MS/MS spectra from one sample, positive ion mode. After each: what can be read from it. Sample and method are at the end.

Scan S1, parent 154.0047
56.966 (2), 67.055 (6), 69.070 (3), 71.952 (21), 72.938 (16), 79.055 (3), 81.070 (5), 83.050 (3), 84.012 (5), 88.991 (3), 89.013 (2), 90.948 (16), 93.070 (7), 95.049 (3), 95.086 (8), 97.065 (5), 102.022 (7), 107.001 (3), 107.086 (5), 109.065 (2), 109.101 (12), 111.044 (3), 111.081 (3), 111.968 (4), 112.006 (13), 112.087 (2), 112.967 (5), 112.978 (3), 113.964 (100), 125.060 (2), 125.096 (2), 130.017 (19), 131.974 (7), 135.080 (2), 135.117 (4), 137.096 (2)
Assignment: No annotation. Observed at 2.3 min.

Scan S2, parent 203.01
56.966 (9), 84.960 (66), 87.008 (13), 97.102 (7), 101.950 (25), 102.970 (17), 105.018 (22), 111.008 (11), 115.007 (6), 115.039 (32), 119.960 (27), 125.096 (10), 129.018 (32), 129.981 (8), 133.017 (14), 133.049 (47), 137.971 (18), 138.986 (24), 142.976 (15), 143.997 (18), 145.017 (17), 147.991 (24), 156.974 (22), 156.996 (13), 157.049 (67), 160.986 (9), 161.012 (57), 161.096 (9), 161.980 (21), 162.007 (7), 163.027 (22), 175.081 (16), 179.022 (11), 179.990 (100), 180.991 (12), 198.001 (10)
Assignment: Low-mass fragments fit 129.018 C5H5O4+, 115.039 C5H7O3+, 111.008 C5H3O3+. Observed at 2.3 min.

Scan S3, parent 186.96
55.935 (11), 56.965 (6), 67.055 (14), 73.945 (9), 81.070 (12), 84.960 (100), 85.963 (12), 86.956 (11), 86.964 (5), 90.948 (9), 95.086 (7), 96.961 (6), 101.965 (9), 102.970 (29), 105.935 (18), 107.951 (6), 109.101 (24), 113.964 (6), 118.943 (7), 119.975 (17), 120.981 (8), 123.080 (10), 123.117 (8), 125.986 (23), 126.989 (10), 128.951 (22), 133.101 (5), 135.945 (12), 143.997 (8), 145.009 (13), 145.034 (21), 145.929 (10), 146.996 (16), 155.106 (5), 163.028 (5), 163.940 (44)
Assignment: Reads as inorganic or metal-containing ion. Estimated probability 0.80. Observed at 2.3 min.

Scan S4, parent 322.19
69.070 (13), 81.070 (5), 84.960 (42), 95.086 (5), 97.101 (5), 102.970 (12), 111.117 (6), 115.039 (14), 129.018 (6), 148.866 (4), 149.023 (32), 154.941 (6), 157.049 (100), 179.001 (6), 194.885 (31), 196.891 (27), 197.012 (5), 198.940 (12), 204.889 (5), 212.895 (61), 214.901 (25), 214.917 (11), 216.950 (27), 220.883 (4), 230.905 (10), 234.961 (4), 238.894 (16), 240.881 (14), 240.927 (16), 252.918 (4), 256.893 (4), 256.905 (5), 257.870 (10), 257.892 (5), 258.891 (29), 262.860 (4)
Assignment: Low-mass fragments fit 115.039 C5H7O3+, 111.117 C8H15+, 97.101 C7H13+. Observed at 2.2 min.

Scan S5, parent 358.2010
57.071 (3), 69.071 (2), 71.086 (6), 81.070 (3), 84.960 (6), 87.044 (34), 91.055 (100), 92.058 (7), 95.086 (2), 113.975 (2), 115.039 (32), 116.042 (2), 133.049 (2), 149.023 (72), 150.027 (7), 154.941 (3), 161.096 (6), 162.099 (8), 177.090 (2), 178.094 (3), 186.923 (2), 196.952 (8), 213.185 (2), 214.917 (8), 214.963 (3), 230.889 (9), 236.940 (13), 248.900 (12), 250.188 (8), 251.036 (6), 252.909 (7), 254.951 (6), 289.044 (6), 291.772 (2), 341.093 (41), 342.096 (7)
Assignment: Low-mass fragments fit 115.039 C5H7O3+, 91.055 C7H7+. Often a marker: 91.055 (benzyl or tropylium); isomers are possible. Observed at 2.3 min.

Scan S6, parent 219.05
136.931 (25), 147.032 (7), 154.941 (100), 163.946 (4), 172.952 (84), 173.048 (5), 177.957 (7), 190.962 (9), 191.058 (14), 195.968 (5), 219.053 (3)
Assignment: Reads as inorganic or metal-containing ion. Estimated probability 0.80. Observed at 1.8 min.

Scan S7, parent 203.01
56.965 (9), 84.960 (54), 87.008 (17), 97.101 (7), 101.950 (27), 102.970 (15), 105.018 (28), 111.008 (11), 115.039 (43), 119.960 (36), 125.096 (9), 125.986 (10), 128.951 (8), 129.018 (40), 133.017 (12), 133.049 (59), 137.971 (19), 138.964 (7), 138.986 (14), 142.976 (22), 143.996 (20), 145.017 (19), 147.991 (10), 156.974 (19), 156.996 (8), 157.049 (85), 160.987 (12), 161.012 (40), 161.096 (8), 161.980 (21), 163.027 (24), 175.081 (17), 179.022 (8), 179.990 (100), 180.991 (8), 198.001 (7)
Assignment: Low-mass fragments fit 129.018 C5H5O4+, 115.039 C5H7O3+, 111.008 C5H3O3+, 87.008 C3H3O3+. Observed at 1.9 min.

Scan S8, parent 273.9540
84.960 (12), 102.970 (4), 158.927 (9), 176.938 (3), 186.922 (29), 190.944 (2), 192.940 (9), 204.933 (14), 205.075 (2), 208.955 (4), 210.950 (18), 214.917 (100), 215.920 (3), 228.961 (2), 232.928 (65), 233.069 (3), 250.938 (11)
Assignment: Reads as inorganic or metal-containing ion. Estimated probability 0.80. Observed at 2.2 min.

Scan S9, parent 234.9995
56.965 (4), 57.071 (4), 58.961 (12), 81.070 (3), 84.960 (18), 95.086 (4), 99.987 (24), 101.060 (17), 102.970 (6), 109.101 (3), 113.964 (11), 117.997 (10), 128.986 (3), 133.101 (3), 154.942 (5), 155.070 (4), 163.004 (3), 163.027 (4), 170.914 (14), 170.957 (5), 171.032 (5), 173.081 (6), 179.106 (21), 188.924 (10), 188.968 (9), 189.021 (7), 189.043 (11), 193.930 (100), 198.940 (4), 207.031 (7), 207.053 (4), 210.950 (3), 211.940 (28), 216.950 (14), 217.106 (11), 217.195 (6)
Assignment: Unassigned. Observed at 2.2 min.

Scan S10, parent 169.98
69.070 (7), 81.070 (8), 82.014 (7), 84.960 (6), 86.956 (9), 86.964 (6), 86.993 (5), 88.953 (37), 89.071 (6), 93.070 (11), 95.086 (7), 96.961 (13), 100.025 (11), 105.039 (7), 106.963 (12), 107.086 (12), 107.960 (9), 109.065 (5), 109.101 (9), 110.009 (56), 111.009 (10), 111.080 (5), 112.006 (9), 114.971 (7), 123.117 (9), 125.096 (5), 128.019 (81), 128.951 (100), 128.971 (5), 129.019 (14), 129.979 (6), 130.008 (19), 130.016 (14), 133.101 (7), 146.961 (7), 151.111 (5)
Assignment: No annotation. Observed at 2.0 min.

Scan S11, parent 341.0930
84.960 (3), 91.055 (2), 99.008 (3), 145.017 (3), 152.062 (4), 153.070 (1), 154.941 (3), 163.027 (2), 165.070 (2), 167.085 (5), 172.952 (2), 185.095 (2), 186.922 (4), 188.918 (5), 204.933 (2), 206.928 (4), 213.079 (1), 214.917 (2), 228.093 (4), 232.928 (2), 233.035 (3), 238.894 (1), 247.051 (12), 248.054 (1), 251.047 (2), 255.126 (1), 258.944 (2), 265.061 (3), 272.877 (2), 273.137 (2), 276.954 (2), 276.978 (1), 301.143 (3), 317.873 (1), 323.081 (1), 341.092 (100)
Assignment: Reads as metal adduct ion. Estimated probability 0.58. Observed at 2.4 min.

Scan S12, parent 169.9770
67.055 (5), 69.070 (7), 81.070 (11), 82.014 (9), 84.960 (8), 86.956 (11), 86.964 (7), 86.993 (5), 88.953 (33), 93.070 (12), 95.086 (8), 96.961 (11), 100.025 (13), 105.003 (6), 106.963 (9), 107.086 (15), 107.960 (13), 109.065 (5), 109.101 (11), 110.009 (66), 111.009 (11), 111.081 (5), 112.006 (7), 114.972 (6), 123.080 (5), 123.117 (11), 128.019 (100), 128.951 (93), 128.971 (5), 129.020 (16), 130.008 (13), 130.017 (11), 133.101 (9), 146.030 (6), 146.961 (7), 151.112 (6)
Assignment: No annotation. Observed at 2.4 min.

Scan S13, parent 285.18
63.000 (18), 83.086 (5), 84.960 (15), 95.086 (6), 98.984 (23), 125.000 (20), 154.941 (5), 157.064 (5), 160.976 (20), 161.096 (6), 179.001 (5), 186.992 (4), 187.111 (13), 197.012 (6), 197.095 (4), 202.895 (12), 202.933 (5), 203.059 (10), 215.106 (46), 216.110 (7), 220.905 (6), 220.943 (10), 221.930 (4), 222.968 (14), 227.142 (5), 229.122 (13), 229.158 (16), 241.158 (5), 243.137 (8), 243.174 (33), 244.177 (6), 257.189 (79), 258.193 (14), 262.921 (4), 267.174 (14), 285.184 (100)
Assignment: Low-mass fragments fit 95.086 C7H11+. Observed at 2.3 min.

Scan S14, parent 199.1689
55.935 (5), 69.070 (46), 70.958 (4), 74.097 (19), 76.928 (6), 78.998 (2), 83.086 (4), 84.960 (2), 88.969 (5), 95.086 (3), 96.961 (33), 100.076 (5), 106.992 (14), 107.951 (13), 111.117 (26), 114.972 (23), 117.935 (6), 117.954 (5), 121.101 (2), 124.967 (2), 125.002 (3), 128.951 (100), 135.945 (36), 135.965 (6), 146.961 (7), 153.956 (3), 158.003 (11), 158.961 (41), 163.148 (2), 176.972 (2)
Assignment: Low-mass fragments fit 111.117 C8H15+. Observed at 1.9 min.

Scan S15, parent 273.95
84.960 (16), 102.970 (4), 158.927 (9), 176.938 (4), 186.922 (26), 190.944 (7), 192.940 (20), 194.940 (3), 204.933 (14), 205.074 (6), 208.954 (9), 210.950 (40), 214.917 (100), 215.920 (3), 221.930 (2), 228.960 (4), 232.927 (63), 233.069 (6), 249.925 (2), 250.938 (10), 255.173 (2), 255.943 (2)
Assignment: Reads as inorganic or metal-containing ion. Estimated probability 0.80. Observed at 1.8 min.

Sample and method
Source: Aspergillus wentii
Instrument: Q Exactive
Dataset: FAC-MS A terreus
Accession: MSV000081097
